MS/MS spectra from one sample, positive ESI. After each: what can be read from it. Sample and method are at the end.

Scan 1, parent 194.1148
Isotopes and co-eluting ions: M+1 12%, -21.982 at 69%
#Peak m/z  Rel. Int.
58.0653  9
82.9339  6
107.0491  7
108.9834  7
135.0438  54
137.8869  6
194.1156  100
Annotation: The ion is C9H17NNaO2+. This ion alone may not settle the call. Retention time: 503 s. Collision energy 40.

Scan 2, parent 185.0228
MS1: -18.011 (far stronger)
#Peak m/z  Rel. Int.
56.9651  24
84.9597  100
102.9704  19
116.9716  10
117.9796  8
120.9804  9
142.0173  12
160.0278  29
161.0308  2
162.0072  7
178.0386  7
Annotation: Likely inorganic or metal-containing ion. Estimated probability 0.80. Retention time: 507 s. Collision energy 40.

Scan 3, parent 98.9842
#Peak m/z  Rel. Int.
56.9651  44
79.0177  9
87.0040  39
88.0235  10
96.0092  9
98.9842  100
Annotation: Ion formula probably C2H4KO2+. The spectrum may be mixed. Retention time: 513 s. Collision energy 40.

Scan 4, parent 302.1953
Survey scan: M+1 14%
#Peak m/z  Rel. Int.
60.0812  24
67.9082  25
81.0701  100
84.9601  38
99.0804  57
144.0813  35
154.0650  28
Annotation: Ion formula probably C15H28NO5+. Estimated probability 0.79. Retention time: 502 s. Collision energy 40.
Peak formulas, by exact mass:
154.0650 C11H8N+
144.0813 C10H10N+
99.0804 C6H11O+
81.0701 C6H9+
60.0812 C3H10N+

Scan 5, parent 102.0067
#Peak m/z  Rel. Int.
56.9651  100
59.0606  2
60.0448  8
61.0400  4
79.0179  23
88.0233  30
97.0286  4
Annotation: Not annotated. The spectrum may be mixed. Retention time: 509 s. Collision energy 40.

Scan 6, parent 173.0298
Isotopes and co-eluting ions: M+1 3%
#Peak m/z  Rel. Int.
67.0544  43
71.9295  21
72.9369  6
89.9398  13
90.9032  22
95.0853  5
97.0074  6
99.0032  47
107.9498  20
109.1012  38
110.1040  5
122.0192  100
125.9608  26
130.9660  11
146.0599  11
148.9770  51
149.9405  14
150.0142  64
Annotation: Unassigned. Retention time: 506 s. Collision energy 40.

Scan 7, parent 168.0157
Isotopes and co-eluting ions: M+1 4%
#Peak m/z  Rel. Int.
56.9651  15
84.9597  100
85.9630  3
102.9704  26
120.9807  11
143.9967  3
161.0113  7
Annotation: Likely inorganic or metal-containing ion. Estimated probability 0.80. Retention time: 513 s. Collision energy 40.

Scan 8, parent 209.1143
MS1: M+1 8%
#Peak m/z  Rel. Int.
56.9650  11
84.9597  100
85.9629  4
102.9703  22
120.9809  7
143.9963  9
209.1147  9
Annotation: Ion formula probably C10H18NaO3+. This spectrum alone may not be enough to confirm it. Some main peaks are unassigned, so the spectrum may be mixed. Retention time: 503 s. Collision energy 40.

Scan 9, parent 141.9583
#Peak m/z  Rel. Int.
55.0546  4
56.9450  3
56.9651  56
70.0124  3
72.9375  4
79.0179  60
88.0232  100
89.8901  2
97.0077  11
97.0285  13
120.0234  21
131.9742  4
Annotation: No confident match or formula. Retention time: 500 s. Collision energy 40.

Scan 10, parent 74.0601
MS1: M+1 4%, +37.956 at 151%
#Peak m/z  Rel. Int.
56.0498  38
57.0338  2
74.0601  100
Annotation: Tentatively Aminoacetone, CC(=O)CN (C3H7NO, [M+H]+). Estimated probability 0.52. Retention time: 510 s. Collision energy 40.
Ranked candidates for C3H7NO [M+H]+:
Aminoacetone, CC(=O)CN (52%)
something else (48%)
Peak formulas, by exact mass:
74.0601 C3H8NO+ (precursor)
57.0338 C3H5O+
56.0498 C3H6N+

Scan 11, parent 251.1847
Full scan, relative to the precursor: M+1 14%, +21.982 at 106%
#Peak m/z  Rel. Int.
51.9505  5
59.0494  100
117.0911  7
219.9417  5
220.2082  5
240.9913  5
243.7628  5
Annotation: Tentatively Tetrapropylene glycol, CC(O)COC(C)COC(C)COC(C)CO (C12H26O5, [M+H]+). Class: Organooxygen compounds. Estimated probability 0.65. Retention time: 503 s. Collision energy 40.
Ranked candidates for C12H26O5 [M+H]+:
Tetrapropylene glycol, CC(O)COC(C)COC(C)COC(C)CO (65%)
CC(O)COC(C)COCC(C)OCC(C)O (5%)
something else (30%)
Peak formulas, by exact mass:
117.0911 C6H13O2+
59.0494 C3H7O+

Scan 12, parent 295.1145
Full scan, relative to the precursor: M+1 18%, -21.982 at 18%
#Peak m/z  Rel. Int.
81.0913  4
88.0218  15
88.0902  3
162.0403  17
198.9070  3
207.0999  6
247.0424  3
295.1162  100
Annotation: Ion formula probably C13H20NaO6+. This ion alone may not settle the call. Retention time: 504 s. Collision energy 40.

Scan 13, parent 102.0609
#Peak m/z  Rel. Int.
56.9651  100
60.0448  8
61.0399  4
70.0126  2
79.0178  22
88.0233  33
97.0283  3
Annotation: Unknown. The spectrum may be mixed. Retention time: 512 s. Collision energy 40.

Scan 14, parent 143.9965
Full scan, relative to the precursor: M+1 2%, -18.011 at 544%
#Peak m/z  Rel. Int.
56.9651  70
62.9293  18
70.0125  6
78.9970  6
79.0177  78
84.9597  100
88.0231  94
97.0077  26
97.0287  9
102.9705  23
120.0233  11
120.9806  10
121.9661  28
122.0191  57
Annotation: Unknown. Retention time: 500 s. Collision energy 40.

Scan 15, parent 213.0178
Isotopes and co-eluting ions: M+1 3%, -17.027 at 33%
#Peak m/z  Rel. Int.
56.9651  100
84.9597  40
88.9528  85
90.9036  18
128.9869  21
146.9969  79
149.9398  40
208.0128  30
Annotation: Likely inorganic or metal-containing ion. Estimated probability 0.80. Retention time: 511 s. Collision energy 40.

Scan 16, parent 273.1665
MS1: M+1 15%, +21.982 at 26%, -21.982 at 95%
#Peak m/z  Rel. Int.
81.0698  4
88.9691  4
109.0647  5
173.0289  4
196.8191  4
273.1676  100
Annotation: The ion is C12H26NaO5+. This ion alone may not settle the call. Retention time: 503 s. Collision energy 40.

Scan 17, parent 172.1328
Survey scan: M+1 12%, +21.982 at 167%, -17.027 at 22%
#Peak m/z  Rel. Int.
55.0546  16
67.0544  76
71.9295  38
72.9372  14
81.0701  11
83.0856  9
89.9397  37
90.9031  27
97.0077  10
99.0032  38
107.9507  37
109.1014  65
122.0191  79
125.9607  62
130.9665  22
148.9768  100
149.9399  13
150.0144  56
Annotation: C9H18NO2+; most likely C9H14O2 as [M+NH4]+. No structure assigned. Some main peaks are unassigned, so the spectrum may be mixed. Retention time: 506 s. Collision energy 40.

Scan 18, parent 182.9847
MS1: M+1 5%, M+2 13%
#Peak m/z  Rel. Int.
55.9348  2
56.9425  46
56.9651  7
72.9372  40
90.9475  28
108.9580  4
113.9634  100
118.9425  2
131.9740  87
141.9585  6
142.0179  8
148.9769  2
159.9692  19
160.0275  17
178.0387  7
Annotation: Likely inorganic or metal-containing ion. Estimated probability 0.80. Retention time: 507 s. Collision energy 40.

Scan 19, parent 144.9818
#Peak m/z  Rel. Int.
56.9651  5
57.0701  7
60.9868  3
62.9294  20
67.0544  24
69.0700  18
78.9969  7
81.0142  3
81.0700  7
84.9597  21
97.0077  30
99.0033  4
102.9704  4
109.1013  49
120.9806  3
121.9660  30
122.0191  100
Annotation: Likely inorganic or metal-containing ion. This scan alone may not settle the call. Estimated probability 0.78. The spectrum may be mixed. Retention time: 508 s. Collision energy 40.

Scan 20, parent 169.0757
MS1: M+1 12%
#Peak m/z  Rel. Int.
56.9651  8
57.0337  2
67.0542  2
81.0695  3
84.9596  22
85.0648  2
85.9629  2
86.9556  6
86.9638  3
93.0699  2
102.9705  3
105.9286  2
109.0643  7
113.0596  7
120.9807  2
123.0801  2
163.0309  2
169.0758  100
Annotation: No confident match or formula. Retention time: 506 s. Collision energy 40.

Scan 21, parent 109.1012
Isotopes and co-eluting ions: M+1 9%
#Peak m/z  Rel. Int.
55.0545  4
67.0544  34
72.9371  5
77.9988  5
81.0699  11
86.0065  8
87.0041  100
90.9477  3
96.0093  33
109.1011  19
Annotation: The ion is C8H13+. This ion alone may not settle the call. Some main peaks are unassigned, so the spectrum may be mixed. Retention time: 507 s. Collision energy 40.

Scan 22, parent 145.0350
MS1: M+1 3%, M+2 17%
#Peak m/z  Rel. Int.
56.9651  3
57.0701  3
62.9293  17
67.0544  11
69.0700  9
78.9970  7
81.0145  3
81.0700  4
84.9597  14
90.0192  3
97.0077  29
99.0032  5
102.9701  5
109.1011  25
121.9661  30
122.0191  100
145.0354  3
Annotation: Unassigned. Retention time: 508 s. Collision energy 40.

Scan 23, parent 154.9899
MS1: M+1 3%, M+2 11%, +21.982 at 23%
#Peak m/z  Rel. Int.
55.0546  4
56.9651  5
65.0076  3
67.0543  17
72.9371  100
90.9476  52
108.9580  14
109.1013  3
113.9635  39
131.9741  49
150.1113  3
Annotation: Likely inorganic or metal-containing ion. Estimated probability 0.80. Retention time: 505 s. Collision energy 40.

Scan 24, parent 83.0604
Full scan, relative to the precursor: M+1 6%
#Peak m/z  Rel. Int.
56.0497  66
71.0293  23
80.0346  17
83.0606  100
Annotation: Tentatively Fomepizole, Cc1cn[nH]c1 (C4H6N2, [M+H]+). This scan alone may not settle the call. Estimated probability 0.61. Retention time: 509 s. Collision energy 40.
Ranked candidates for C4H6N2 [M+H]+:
Fomepizole, Cc1cn[nH]c1 (61%)
4-methylimidazole, Cc1cnc[nH]1 (4%)
1-Methylimidazole, Cn1ccnc1 (3%)
something else (32%)
Peak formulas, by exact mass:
83.0606 C4H7N2+ (precursor)
56.0497 C3H6N+

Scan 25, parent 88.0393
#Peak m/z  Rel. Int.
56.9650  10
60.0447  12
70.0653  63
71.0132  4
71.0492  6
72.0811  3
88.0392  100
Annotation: C3H6NO2+; most likely C3H5NO2 as [M+H]+. No structure assigned. The spectrum may be mixed. Retention time: 511 s. Collision energy 40.

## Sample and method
Organism: Canis lupus familiaris
Instrument: Thermo Q Exactive Orbitrap
Sample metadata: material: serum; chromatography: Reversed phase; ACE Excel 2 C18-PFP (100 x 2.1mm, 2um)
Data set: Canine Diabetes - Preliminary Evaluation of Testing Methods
